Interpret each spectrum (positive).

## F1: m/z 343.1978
60.015 <6>
84.081 <9> <C5H10N+>
86.097 <20> <C5H12N+>
89.060 <17> <C4H9O2+>
91.888 <9>
116.071 <40> <C5H10NO2+>
133.086 <14> <C6H13O3+>
146.093 <9> <C5H12N3O2+ (loss of C10H15NO3)>
153.987 <8>
200.140 <24> <C9H18N3O2+ (loss of C6H9NO3)>
201.124 <17> <C9H17N2O3+ (loss of C6H10N2O2)>
343.198 <100> <precursor>
Annotation?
Likely formula C15H26N4O5 ([M+H]+, ion C15H27N4O5+). Estimated probability 0.72. RT 1.9 min.

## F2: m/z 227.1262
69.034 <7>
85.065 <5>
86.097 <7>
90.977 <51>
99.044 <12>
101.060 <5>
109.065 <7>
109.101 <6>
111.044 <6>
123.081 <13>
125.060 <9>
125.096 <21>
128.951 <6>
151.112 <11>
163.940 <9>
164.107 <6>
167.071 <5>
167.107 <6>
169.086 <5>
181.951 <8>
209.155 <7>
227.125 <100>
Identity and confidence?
Small ions: 167.071 C9H11O3+, 151.112 C10H15O+, 125.096 C8H13O+, 125.060 C7H9O2+, 123.081 C8H11O+, 111.044 C6H7O2+, 109.101 C8H13+, 109.065 C7H9O+, 101.060 C5H9O2+, 99.044 C5H7O2+, 86.097 C5H12N+, 85.065 C5H9O+, 69.034 C4H5O+. RT 1.9 min.

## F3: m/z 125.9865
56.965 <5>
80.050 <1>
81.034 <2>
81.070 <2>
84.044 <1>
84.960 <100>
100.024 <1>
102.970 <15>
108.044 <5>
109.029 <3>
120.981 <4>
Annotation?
Reads as calcium adduct ion (CaC3H4NO2+). Estimated probability 0.65. RT 1.9 min.

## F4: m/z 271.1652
55.055 <1> <C4H7+>
84.081 <1> <C5H10N+ (loss of C8H13NO4)>
86.096 <1> <C5H12N+ (loss of C8H11NO4)>
94.065 <2> <C6H8N+ (loss of C7H15NO4)>
98.097 <1> <C6H12N+ (loss of C7H11NO4)>
101.060 <3> <C5H9O2+ (loss of C8H14N2O2)>
108.081 <1> <C7H10N+ (loss of C6H13NO4)>
109.065 <1> <C7H9O+ (loss of C6H14N2O3)>
126.092 <2> <C7H12NO+ (loss of C6H11NO3)>
136.076 <4> <C8H10NO+ (loss of C5H13NO3)>
139.049 <1>
144.102 <4> <C7H14NO2+ (loss of C6H9NO2)>
154.086 <4> <C8H12NO2+ (loss of C5H11NO2)>
171.113 <2> <C8H15N2O2+ (loss of C5H8O2)>
174.900 <1>
192.911 <2>
204.157 <1>
235.096 <1>
248.900 <2>
253.083 <1>
254.087 <1>
271.165 <100> <precursor>
Best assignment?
Tentative composition C13H23N2O4+. This scan alone may not settle the call. Estimated probability 0.71. RT 2.0 min.

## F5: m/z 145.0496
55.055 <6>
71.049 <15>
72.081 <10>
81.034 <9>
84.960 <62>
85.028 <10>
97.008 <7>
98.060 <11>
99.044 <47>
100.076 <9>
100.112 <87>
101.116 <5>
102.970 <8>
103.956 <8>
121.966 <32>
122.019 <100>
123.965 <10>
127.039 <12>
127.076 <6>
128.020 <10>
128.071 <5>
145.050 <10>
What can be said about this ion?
The ion is C6H9O4+. Much of the strong signal is not assigned to this ion. RT 2.0 min.

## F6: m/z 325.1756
54.963 <2>
55.055 <2> <C4H7+>
60.989 <2>
66.097 <2>
67.019 <2> <C4H3O+>
76.074 <2>
85.925 <2>
98.035 <2>
101.060 <4> <C5H9O2+>
127.039 <2> <C6H7O3+ (loss of C10H18N2O2)>
207.113 <3> <C11H15N2O2+ (loss of C5H10O3)>
220.120 <3>
225.123 <16> <C11H17N2O3+ (loss of C5H8O2)>
280.165 <13>
325.176 <100> <precursor>
What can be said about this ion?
Tentative composition C16H25N2O5+. Estimated probability 0.69. RT 2.0 min.
Possible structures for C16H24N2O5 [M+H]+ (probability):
  CC(C)(C)OC(=O)NC(CO)CNC(=O)OCc1ccccc1, p=17%
  Z-DAP(BOC)-OL, CC(C)(C)OC(=O)NCC(CO)NC(=O)OCc1ccccc1, p=11%
  something else, p=72%

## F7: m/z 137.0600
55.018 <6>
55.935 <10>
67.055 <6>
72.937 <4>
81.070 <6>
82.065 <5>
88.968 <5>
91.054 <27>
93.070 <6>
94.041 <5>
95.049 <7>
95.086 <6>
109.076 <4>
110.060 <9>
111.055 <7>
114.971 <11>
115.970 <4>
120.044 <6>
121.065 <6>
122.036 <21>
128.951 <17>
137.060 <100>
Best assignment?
The ion is C8H9O2+. RT 2.0 min.

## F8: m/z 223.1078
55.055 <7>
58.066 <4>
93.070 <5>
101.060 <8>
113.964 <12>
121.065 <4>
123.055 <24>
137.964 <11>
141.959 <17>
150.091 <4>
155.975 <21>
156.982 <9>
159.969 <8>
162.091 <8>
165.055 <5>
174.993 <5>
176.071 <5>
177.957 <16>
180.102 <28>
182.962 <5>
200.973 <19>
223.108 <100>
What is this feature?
Tentatively 5-(3-carbamoylpyridin-1-ium-1-yl)pentanoic acid, NC(=O)c1ccc[n+](CCCCC(=O)O)c1 (C11H15N2O3, [M]+). RT 2.0 min.

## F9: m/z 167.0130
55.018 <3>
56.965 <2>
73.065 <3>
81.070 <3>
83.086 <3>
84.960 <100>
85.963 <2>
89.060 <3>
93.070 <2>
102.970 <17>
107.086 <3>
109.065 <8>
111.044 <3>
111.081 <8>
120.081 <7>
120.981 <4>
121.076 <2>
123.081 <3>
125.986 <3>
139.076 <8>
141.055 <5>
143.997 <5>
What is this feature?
Reads as calcium adduct ion (CaC5H7N2O2+). Estimated probability 0.54. RT 2.0 min.

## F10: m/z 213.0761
72.081 <14>
88.076 <35>
93.070 <15> <C7H9+ (loss of C3H4O5)>
95.049 <14> <C6H7O+ (loss of C4H6O4)>
100.112 <14>
107.049 <40> <C7H7O+ (loss of C3H6O4)>
107.086 <10> <C8H11+ (loss of C2H2O5)>
109.065 <10> <C7H9O+ (loss of C3H4O4)>
123.044 <16> <C7H7O2+ (loss of C3H6O3)>
135.044 <12> <C8H7O2+ (loss of C2H6O3)>
135.081 <23> <C9H11O+ (loss of CH2O4)>
140.047 <73> <C7H8O3+•>
149.096 <16>
153.091 <14>
155.070 <100> <C8H11O3+ (loss of C2H2O2)>
163.039 <61> <C9H7O3+ (loss of CH6O2)>
167.070 <31> <C9H11O3+ (loss of CH2O2)>
167.107 <9>
183.066 <12> <C9H11O4+ (loss of CH2O)>
195.066 <14> <C10H11O4+ (loss of H2O)>
195.102 <10>
213.076 <12> <precursor>
Best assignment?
Tentatively Danielone, COc1cc(C(=O)CO)cc(OC)c1O (C10H12O5, [M+H]+). Estimated probability 0.62. RT 2.0 min.
Possible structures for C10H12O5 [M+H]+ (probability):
  Danielone, COc1cc(C(=O)CO)cc(OC)c1O, p=62%
  something else, p=38%

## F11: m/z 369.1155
70.066 <8> <C4H8N+>
86.097 <5> <C5H12N+>
91.889 <9>
145.086 <12>
156.191 <5>
248.194 <5>
351.080 <6>
369.116 <100> <precursor>
Annotation?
Tentatively Chlorproethazine, CCN(CC)CCCN1c2ccccc2Sc2ccc(Cl)cc21 (C19H23ClN2S, [M+Na]+). Estimated probability 0.61. RT 2.1 min.
Possible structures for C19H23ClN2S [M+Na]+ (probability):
  Chlorproethazine, CCN(CC)CCCN1c2ccccc2Sc2ccc(Cl)cc21, p=61%
  something else, p=39%

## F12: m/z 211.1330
59.050 <38> <C3H7O+ (loss of C9H12O2)>
71.049 <11> <C4H7O+ (loss of C8H12O2)>
93.070 <8> <C7H9+ (loss of C5H10O3)>
95.049 <45> <C6H7O+ (loss of C6H12O2)>
99.044 <100> <C5H7O2+ (loss of C7H12O)>
105.033 <7> <C7H5O+ (loss of C5H14O2)>
107.086 <7> <C8H11+ (loss of C4H8O3)>
109.065 <20> <C7H9O+ (loss of C5H10O2)>
117.091 <10> <C6H13O2+ (loss of C6H6O)>
133.102 <8> <C10H13+ (loss of C2H6O3)>
135.081 <14> <C9H11O+ (loss of C3H8O2)>
149.060 <11> <C9H9O2+ (loss of C3H10O)>
150.091 <35>
151.112 <13> <C10H15O+ (loss of C2H4O2)>
153.091 <13> <C9H13O2+ (loss of C3H6O)>
155.070 <8> <C8H11O3+ (loss of C4H8)>
168.102 <10>
169.122 <26> <C10H17O2+ (loss of C2H2O)>
176.071 <11>
193.097 <6>
193.134 <17>
194.081 <8>
What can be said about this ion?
Likely formula C12H18O3 ([M+H]+, ion C12H19O3+). Estimated probability 0.86. RT 2.1 min.

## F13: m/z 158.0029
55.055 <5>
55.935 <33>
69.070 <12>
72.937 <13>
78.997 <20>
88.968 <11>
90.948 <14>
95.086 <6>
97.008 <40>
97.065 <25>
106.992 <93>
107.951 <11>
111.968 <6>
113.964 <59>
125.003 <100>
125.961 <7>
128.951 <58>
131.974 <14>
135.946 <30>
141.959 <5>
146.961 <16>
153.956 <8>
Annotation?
Reads as iron adduct ion (FeC5H10O2+). Estimated probability 0.97. RT 2.1 min.

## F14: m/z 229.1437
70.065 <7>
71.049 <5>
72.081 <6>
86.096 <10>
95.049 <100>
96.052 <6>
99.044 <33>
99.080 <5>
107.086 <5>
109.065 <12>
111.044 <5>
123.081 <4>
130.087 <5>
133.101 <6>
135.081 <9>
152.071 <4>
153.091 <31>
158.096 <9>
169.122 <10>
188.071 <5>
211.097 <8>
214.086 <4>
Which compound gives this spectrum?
Mass differences fit C2H4O2 to 169.122. Small ions: 169.122 C10H17O2+, 158.096 C11H12N+, 109.065 C7H9O+, 99.044 C5H7O2+, 95.049 C6H7O+, 86.096 C5H12N+, 72.081 C4H10N+, 71.049 C4H7O+, 70.065 C4H8N+. RT 2.1 min.

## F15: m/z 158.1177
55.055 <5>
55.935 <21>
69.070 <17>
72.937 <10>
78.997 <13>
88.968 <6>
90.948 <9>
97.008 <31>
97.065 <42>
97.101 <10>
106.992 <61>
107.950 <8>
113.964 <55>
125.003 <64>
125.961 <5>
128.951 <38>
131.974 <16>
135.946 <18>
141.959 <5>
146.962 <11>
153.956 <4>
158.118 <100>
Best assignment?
The ion is C8H16NO2+. Much of the strong signal is not assigned to this ion. RT 2.1 min.

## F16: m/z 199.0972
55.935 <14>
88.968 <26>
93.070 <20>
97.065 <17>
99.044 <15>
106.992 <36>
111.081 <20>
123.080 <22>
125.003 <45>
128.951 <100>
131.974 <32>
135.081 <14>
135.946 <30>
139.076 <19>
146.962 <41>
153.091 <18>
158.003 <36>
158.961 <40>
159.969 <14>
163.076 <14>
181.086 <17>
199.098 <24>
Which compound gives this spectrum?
Tentative composition C10H15O4+. Much of the strong signal is not assigned to this ion. RT 2.1 min.

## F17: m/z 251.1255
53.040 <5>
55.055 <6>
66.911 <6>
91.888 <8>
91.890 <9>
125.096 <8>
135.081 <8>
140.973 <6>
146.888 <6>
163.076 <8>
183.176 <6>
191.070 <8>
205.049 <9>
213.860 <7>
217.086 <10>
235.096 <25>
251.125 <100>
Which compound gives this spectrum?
Tentative composition C12H20NaO4+. This scan alone may not settle the call. RT 2.1 min.

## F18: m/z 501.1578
51.991 <2>
67.055 <2> <C5H7+>
85.956 <2>
91.888 <5>
107.131 <2>
137.060 <22> <C8H9O2+>
215.052 <2> <C7H12NaO6+>
284.155 <3>
288.878 <3>
335.005 <3>
337.044 <3>
369.115 <5> <C15H22NaO9+ (loss of C5H8O4)>
501.158 <100> <precursor>
What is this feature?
Likely formula C20H30O13 ([M+Na]+, ion C20H30NaO13+). This scan alone may not settle the call. Estimated probability 0.74. RT 2.1 min.

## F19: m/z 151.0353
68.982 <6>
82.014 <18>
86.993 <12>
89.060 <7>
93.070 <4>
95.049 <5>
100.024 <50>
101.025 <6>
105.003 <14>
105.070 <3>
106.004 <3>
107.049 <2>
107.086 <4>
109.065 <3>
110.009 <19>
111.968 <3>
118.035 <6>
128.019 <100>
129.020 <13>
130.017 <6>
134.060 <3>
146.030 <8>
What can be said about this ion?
Reads as magnesium adduct ion (MgC5H7N2O2+). Estimated probability 0.79. RT 2.2 min.

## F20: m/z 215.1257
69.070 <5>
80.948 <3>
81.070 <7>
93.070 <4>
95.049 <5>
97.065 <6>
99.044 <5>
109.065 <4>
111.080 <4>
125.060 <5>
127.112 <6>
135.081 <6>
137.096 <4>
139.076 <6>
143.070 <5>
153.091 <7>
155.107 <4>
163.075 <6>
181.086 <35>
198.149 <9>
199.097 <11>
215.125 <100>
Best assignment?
Tentative composition C9H20NaO4+. Another ion of the same compound would help confirm this. RT 2.2 min.

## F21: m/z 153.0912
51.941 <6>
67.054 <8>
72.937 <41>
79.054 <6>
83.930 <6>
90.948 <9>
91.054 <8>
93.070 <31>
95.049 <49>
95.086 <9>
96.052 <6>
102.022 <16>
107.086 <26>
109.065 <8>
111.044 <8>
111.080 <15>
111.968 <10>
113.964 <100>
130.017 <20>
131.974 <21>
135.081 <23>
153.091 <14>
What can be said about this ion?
Likely formula C9H12O2 ([M+H]+, ion C9H13O2+). Much of the strong signal is not assigned to this ion. RT 2.2 min.

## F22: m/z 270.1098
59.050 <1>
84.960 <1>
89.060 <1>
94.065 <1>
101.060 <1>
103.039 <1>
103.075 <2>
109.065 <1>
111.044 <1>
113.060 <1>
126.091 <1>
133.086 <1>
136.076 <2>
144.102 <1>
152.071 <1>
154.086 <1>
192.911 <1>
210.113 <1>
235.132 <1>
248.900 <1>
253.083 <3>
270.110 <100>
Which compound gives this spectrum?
Mass differences fit NH3 to 253.083. Small ions: 154.086 C8H12NO2+, 152.071 C8H10NO2+, 144.102 C7H14NO2+, 136.076 C8H10NO+, 133.086 C6H13O3+, 126.091 C7H12NO+, 113.060 C6H9O2+, 111.044 C6H7O2+, 109.065 C7H9O+, 103.075 C5H11O2+, 103.039 C4H7O3+, 101.060 C5H9O2+, 94.065 C6H8N+, 89.060 C4H9O2+, 59.050 C3H7O+. Formula candidates: C9H21NO6P+, score 0.48; C14H17NNaO3+, score 0.18. RT 2.2 min.
